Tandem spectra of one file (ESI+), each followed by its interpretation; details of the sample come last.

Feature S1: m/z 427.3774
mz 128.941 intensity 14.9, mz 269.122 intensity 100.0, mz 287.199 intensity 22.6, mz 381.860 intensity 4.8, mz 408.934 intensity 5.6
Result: Ion formula C26H51O4+; adduct and structure open. This scan alone may not settle the call. Much of the strong signal is not assigned to this ion. Retention time: 0.6 min.

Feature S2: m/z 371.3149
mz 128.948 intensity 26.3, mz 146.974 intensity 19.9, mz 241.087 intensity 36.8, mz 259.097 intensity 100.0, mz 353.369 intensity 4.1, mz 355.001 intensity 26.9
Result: Ion formula C22H43O4+; adduct and structure open. This scan alone may not settle the call. Much of the strong signal is not assigned to this ion. Retention time: 0.5 min.

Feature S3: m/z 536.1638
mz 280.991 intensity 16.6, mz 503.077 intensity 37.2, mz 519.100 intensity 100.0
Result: Reads as siloxane background ion. This scan alone may not settle the call. Retention time: 0.3 min.

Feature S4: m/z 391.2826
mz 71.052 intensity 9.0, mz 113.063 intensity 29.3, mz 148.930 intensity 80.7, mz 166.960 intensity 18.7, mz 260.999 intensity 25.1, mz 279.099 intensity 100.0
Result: Tentative composition C24H39O4+. This scan alone may not settle the call. Much of the strong signal is not assigned to this ion. Retention time: 0.1 min.

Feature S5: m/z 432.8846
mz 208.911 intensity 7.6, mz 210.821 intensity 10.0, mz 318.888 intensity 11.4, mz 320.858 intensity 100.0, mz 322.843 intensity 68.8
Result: Reads as inorganic or metal-containing ion. This scan alone may not settle the call. Retention time: 1.2 min.

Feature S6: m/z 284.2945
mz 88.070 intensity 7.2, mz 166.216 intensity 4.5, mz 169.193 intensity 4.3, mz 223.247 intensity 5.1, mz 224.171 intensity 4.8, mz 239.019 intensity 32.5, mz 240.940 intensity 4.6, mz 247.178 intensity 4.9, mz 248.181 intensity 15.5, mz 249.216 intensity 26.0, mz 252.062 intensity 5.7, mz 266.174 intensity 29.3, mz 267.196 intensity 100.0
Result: Tentative composition C18H38NO+. Retention time: 1.2 min.

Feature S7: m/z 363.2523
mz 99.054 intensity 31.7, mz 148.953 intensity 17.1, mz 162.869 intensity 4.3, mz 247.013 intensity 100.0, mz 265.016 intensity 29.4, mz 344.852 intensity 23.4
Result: Tentative composition C22H35O4+. This scan alone may not settle the call. Much of the strong signal is not assigned to this ion. Retention time: 0.4 min.

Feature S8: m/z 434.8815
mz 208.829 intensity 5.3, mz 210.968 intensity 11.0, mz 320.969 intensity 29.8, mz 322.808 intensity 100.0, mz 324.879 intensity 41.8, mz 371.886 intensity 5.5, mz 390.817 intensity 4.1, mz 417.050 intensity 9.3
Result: Reads as inorganic or metal-containing ion. Retention time: 0.9 min.

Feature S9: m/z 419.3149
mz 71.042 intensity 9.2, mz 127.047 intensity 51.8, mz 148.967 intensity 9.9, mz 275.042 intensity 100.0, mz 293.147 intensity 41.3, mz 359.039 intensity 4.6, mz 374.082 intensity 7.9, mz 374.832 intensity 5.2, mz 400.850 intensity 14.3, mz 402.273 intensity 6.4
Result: Tentative composition C26H43O4+. This scan alone may not settle the call. Much of the strong signal is not assigned to this ion. Retention time: 0.5 min.

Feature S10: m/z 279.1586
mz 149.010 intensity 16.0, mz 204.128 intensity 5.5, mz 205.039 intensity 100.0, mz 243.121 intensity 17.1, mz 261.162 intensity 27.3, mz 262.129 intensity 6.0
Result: Ion formula C16H23O4+; adduct and structure open. This scan alone may not settle the call. Much of the strong signal is not assigned to this ion. Retention time: 0.5 min.

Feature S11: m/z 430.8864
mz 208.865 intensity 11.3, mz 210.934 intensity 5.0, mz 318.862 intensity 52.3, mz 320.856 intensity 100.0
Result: Reads as inorganic or metal-containing ion. This scan alone may not settle the call. Retention time: 0.1 min.

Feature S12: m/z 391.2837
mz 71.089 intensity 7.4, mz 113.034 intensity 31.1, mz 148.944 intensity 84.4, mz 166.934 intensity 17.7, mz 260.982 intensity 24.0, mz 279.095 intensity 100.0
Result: Tentative composition C24H39O4+. This scan alone may not settle the call. Much of the strong signal is not assigned to this ion. Retention time: 1.1 min.

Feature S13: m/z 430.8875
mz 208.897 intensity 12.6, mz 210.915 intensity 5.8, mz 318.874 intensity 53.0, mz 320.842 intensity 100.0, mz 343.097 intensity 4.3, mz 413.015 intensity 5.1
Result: Reads as inorganic or metal-containing ion. This scan alone may not settle the call. Retention time: 1.2 min.

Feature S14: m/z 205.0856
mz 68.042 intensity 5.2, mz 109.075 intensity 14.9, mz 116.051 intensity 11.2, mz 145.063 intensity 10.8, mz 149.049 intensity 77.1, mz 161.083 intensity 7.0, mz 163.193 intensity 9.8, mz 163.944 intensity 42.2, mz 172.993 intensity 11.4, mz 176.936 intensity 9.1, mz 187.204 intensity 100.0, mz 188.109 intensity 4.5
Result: Reads as inorganic or metal-containing ion. This scan alone may not settle the call. Retention time: 1.1 min.

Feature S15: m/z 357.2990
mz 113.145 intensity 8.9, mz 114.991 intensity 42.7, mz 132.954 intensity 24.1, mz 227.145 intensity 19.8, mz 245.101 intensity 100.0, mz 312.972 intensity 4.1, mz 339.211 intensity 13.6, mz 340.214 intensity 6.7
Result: Tentative composition C21H41O4+. This scan alone may not settle the call. Much of the strong signal is not assigned to this ion. Retention time: 0.2 min.

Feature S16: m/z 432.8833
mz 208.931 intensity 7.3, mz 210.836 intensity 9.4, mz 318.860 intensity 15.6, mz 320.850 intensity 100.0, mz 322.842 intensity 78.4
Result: Reads as inorganic or metal-containing ion. This scan alone may not settle the call. Retention time: 0.1 min.

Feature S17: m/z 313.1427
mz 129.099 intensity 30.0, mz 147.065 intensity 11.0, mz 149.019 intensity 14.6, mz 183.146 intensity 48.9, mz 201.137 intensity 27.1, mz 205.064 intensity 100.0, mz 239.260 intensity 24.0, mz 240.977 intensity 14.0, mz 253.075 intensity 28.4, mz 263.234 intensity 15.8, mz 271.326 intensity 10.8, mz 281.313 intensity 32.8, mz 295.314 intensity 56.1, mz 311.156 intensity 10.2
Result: Tentative composition C19H21O4+. This scan alone may not settle the call. Much of the strong signal is not assigned to this ion. Retention time: 0.8 min.

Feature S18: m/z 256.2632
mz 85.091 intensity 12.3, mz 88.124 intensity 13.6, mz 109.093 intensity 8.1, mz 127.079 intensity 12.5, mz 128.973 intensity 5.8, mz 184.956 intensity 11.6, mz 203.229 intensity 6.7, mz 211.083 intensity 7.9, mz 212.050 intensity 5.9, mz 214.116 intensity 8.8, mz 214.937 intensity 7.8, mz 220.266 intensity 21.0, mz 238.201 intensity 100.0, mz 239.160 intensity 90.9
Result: Tentative composition C16H34NO+. This scan alone may not settle the call. Much of the strong signal is not assigned to this ion. Retention time: 1.2 min.

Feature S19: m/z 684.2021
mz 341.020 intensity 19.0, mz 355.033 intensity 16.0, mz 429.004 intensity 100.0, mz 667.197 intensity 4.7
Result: Reads as siloxane background ion. This scan alone may not settle the call. Retention time: 0.7 min.

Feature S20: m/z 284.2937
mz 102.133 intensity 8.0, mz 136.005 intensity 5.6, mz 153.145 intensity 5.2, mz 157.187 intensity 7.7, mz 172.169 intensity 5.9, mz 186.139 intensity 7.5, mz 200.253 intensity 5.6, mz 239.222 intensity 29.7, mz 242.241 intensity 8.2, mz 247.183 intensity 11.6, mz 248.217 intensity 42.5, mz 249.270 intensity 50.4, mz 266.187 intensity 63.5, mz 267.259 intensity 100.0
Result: Tentative composition C18H38NO+. Retention time: 0.1 min.

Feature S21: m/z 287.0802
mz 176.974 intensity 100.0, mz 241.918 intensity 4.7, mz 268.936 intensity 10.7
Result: Tentative composition C10H15N4O4S+. This scan alone may not settle the call. Retention time: 0.4 min.

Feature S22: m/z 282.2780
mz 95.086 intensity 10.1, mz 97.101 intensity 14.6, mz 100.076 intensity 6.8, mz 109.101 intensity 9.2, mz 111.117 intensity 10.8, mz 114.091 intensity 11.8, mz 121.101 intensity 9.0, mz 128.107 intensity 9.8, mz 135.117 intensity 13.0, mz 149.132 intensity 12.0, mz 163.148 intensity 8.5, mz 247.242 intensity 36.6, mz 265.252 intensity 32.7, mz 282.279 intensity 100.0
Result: A weak lead: FA 18:1 amide, C18H35NO, [M+H]+. Retention time: 0.0 min.
Peak formulas, by exact mass: 282.279 C18H36NO+ precursor; 265.252 C18H33O+ loss of NH3; 247.242 C18H31+ loss of H2O + NH3; 149.132 C11H17+; 135.117 C10H15+; 128.107 C7H14NO+; 121.101 C9H13+; 114.091 C6H12NO+; 111.117 C8H15+; 109.101 C8H13+; 100.076 C5H10NO+; 97.101 C7H13+; 95.086 C7H11+

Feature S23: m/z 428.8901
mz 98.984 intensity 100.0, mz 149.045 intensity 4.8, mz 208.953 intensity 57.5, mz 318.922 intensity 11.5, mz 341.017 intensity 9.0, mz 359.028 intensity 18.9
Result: [M+H]+ of C9H15Cl6O4P; probably Tris(1,3-dichloro-2-propyl) phosphate, O=P(OC(CCl)CCl)(OC(CCl)CCl)OC(CCl)CCl or a near isomer. Retention time: 0.2 min.
Possible structures for C9H15Cl6O4P [M+H]+ (probability): Tris(1,3-dichloro-2-propyl) phosphate, O=P(OC(CCl)CCl)(OC(CCl)CCl)OC(CCl)CCl, p=0.40; something else, p=0.60
Peak formulas, by exact mass: 208.953 C3H8Cl2O4P+

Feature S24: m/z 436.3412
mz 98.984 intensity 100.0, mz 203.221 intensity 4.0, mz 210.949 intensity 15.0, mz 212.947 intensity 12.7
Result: Tentative composition C26H46NO4+. This scan alone may not settle the call. Much of the strong signal is not assigned to this ion. Retention time: 0.3 min.

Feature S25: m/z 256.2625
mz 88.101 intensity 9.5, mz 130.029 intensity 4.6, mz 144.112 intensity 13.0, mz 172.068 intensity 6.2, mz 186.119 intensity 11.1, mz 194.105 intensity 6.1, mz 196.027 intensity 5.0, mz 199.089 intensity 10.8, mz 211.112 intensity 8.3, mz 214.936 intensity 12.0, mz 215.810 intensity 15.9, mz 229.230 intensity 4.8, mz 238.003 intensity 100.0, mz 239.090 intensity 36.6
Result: Tentative composition C16H34NO+. Retention time: 0.1 min.

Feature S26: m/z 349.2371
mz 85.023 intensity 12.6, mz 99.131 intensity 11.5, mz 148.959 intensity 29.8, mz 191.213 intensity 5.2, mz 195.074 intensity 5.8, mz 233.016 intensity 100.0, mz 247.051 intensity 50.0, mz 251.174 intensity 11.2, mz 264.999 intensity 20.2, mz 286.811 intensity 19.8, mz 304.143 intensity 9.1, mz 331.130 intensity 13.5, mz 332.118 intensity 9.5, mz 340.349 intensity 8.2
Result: Tentative composition C21H33O4+. This scan alone may not settle the call. Much of the strong signal is not assigned to this ion. Retention time: 1.0 min.

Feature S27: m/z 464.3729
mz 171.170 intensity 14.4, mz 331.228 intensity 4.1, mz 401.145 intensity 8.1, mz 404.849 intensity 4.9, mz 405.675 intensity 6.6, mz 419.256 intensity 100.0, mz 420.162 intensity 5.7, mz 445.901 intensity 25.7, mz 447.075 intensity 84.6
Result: Tentative composition C28H50NO4+. This scan alone may not settle the call. Much of the strong signal is not assigned to this ion. Retention time: 0.7 min.

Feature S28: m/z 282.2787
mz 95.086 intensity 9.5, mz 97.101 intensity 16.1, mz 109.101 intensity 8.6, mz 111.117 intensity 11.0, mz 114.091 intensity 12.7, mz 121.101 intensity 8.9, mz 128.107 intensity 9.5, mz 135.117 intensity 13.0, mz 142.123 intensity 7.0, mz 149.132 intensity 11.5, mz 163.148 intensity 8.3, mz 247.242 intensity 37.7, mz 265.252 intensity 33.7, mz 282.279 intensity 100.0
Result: A weak lead: FA 18:1 amide, C18H35NO, [M+H]+. Retention time: 1.1 min.
Peak formulas, by exact mass: 282.279 C18H36NO+ precursor; 265.252 C18H33O+ loss of NH3; 247.242 C18H31+ loss of H2O + NH3; 149.132 C11H17+; 142.123 C8H16NO+; 135.117 C10H15+; 128.107 C7H14NO+; 121.101 C9H13+; 114.091 C6H12NO+; 111.117 C8H15+; 109.101 C8H13+; 97.101 C7H13+; 95.086 C7H11+

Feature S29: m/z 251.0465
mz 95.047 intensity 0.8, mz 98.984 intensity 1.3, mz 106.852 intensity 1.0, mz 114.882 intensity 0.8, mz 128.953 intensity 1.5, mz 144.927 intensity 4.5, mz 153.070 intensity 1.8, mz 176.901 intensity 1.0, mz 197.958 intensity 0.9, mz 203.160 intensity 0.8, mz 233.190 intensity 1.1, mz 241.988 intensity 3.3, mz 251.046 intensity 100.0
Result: Reads as inorganic or metal-containing ion. Retention time: 1.0 min.

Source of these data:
Species: Mus musculus
MS platform: LTQ Orbitrap Velos
Preparation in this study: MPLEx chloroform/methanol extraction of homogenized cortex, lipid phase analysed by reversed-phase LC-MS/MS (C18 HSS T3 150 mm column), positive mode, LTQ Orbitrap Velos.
Treatment: wild-type West Nile virus
Material: brain cortex
Time: 2 days
Extract: MPLEx chloroform/methanol, lipid phase
Strain: C57BL/6J
Method: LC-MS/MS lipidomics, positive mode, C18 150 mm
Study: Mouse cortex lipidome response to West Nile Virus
Tags: omics, lipidomics, WNV
MassIVE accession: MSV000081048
